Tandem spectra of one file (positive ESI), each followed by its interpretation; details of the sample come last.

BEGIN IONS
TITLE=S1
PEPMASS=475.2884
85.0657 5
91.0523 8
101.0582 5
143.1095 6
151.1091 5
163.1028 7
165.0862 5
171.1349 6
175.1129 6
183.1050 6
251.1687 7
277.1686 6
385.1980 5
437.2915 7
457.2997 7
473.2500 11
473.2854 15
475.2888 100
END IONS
Best ion formula, uncertain: C22H44NaO9+. Another ion of the same compound would help confirm this. Retention 285 s.

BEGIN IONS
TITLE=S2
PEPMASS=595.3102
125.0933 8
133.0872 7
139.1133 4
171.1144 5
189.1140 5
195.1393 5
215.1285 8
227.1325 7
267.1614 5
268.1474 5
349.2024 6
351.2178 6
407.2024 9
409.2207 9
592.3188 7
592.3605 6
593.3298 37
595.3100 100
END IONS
Not annotated. Retention 288 s.

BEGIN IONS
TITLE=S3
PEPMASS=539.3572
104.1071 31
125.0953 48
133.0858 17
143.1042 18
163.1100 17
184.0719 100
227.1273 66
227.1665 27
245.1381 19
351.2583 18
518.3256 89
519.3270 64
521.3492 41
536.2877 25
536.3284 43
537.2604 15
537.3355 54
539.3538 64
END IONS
Small ions: 133.0858 C6H13O3+, 104.1071 C5H14NO+. Often a marker: 133.0858 (polyethylene glycol unit), 104.1071 (choline); isomers are possible. Retention 282 s.

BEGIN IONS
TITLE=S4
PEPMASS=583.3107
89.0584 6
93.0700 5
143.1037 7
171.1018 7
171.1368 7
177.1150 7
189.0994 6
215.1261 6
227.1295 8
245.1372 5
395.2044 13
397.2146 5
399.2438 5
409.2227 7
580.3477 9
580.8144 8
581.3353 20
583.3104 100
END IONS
Best ion formula, uncertain: C28H48NaO11+. Another ion of the same compound would help confirm this. Retention 287 s.

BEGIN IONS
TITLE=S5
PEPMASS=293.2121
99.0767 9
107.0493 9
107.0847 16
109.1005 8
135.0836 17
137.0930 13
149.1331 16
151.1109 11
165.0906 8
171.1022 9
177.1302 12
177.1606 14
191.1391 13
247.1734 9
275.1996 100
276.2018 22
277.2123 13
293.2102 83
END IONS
Best ion formula, uncertain: C18H29O3+. Retention 280 s.
Peaks: 107.0493 C7H7O+; 107.0847 C8H11+; 109.1005 C8H13+; 149.1331 C11H17+; 151.1109 C10H15O+; 165.0906 C10H13O2+; 275.1996 C18H27O2+ (loss of H2O); 293.2102 C18H29O3+ precursor

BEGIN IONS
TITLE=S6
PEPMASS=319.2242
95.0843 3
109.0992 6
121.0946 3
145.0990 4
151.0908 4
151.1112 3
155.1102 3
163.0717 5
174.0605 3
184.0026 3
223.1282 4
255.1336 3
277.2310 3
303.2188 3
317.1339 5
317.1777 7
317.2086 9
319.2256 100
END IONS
Small ions: 151.1112 C10H15O+. Retention 279 s.

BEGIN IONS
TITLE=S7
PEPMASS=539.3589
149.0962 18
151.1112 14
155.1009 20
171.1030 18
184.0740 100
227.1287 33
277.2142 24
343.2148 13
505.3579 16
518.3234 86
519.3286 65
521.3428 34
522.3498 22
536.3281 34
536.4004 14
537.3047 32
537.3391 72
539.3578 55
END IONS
Small ions: 151.1112 C10H15O+, 149.0962 C10H13O+. Retention 283 s.

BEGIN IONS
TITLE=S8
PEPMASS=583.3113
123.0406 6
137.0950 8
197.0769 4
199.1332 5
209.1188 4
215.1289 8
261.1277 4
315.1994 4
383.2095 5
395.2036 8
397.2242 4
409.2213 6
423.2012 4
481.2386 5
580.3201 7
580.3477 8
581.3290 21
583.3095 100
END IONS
Best ion formula, uncertain: C28H48NaO11+. Another ion of the same compound would help confirm this. Retention 284 s.

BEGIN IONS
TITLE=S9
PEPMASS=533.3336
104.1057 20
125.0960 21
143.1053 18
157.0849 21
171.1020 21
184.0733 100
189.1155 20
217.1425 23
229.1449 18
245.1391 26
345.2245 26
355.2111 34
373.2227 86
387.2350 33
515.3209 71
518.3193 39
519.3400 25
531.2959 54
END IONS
Neutral losses: H2O to 515.3209. Small ions: 125.0960 C8H13O+. Formula candidates: C28H45N4O6+, score 0.20. Retention 278 s.

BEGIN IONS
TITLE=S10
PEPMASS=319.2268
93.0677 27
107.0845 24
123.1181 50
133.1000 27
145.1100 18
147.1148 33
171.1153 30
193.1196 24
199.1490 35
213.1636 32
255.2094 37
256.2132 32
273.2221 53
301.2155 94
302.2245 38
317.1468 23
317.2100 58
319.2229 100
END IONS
Neutral losses: H2O to 301.2155, CH2O2 + H2O to 255.2094. Retention 275 s.

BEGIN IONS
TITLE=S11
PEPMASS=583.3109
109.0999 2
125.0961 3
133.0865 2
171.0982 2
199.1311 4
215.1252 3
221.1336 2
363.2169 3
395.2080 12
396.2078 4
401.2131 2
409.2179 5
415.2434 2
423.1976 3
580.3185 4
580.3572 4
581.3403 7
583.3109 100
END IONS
Best ion formula, uncertain: C28H48NaO11+. Another ion of the same compound would help confirm this. Retention 286 s.

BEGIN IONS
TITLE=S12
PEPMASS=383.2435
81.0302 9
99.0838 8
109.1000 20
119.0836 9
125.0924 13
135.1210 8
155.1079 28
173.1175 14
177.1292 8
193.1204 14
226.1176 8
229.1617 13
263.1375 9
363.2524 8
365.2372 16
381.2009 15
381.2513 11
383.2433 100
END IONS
Best ion formula, uncertain: C21H35O6+. This spectrum alone may not be enough to confirm it. Retention 288 s.

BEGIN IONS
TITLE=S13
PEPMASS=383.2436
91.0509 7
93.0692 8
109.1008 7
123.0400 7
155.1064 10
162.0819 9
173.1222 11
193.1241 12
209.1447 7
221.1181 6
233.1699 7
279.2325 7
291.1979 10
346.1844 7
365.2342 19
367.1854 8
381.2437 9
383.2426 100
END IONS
Small ions: 155.1064 C9H15O2+, 109.1008 C8H13+, 93.0692 C7H9+. Retention 287 s.

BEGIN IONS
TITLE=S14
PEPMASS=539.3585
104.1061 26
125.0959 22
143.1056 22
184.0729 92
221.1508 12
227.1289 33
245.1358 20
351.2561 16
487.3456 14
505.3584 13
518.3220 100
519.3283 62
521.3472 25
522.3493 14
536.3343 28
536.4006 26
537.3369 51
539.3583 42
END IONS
Neutral losses: H2O to 521.3472. Small ions: 125.0959 C8H13O+, 104.1061 C5H14NO+. Often a marker: 104.1061 (choline); isomers are possible. Retention 278 s.

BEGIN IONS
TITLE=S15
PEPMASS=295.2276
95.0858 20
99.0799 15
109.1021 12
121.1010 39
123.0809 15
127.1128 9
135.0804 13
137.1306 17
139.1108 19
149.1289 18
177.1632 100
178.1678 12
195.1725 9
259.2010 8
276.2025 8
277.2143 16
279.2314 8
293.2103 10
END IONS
C18H31O3+; most likely C18H30O3 as [M+H]+. No structure assigned. Retention 277 s.
Peaks: 95.0858 C7H11+; 99.0799 C6H11O+; 121.1010 C9H13+; 123.0809 C8H11O+; 135.0804 C9H11O+; 139.1108 C9H15O+; 177.1632 C13H21+

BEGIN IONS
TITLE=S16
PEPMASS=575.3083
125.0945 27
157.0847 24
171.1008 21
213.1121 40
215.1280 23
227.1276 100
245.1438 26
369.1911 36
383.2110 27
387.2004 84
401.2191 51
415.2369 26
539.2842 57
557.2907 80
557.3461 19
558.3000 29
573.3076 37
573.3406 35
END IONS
Best ion formula, uncertain: C28H47O12+. This scan alone may not settle the call. Retention 280 s.

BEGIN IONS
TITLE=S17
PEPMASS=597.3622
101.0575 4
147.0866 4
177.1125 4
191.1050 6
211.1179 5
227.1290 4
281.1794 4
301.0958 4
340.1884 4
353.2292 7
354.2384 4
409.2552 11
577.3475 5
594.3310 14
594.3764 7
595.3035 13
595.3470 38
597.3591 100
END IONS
Not annotated. Retention 278 s.

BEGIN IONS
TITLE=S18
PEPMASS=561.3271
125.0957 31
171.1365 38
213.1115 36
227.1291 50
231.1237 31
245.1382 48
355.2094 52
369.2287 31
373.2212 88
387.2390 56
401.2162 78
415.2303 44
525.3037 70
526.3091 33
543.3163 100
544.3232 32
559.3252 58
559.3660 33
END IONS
Best ion formula, uncertain: C28H49O11+. Retention 287 s.
Peaks: 125.0957 C8H13O+; 171.1365 C10H19O2+; 213.1115 C11H17O4+; 245.1382 C12H21O5+; 355.2094 C19H31O6+; 373.2212 C19H33O7+; 401.2162 C20H33O8+; 415.2303 C21H35O8+; 525.3037 C28H45O9+ (loss of 2 H2O); 543.3163 C28H47O10+ (loss of H2O); 544.3232 C28H48O10+•

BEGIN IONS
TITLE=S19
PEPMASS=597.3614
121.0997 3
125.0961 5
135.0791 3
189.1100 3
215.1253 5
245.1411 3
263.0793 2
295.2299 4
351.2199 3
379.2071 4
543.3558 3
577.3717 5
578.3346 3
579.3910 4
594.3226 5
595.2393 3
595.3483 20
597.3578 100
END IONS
Small ions: 125.0961 C8H13O+. Retention 282 s.

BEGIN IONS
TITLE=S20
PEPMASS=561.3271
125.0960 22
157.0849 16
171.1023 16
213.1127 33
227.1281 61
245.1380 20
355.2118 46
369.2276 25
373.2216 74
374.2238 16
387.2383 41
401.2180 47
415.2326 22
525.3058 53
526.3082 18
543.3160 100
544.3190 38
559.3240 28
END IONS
Neutral losses: H2O to 543.3160, 2 H2O to 525.3058. Small ions: 125.0960 C8H13O+. Formula candidates: C29H45N4O7+, score 0.29. Retention 285 s.

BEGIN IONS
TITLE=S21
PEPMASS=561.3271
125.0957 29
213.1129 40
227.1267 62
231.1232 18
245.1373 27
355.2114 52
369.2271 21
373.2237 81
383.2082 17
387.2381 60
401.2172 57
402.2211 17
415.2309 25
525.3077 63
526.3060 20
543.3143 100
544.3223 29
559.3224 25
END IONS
Neutral losses: H2O to 543.3143. Small ions: 125.0957 C8H13O+. Formula candidates: C29H45N4O7+, score 0.21. Retention 286 s.

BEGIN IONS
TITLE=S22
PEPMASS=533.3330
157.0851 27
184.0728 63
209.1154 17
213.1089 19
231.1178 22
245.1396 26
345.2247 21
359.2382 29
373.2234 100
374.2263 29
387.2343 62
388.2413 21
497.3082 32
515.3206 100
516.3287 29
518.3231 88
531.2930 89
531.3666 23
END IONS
Neutral losses: H2O to 515.3206. Retention 279 s.

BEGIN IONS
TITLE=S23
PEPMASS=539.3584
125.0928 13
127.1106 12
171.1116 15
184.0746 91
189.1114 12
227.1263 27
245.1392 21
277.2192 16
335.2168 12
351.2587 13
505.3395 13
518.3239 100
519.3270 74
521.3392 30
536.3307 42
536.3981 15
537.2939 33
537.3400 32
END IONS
Not annotated. Retention 278 s.

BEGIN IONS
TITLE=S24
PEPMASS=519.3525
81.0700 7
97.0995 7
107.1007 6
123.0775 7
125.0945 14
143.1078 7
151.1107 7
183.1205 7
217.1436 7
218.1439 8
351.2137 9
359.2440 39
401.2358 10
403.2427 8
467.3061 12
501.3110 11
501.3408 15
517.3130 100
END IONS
Best ion formula, uncertain: C27H51O9+. This scan alone may not settle the call. Retention 285 s.

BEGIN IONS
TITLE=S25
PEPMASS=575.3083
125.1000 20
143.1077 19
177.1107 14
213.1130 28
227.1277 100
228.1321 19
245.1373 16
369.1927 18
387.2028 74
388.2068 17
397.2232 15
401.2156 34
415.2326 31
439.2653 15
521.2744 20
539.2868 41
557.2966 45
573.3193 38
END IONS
Neutral losses: H2O to 557.2966, 2 H2O to 539.2868, 3 H2O to 521.2744. Formula candidates: C29H43N4O8+, score 0.10. Retention 282 s.
